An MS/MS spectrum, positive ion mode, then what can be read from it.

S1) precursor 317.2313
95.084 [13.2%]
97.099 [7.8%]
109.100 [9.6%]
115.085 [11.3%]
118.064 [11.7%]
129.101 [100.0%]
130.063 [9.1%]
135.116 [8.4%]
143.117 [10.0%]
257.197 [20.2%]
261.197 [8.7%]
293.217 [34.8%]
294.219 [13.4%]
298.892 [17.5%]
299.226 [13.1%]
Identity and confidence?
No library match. No confident formula. Small ions: 115.085 C5H11N2O+, 97.099 C7H13+. tR 6.4 min.

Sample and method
Organism or sample type: Xenorhabdus
Mass spectrometer: impact
Preparation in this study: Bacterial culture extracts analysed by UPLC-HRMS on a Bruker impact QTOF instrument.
Data set: Xenorhabdus Photorhabdus GoetheUni
Tags: Xenorhabdus, Photorhabus
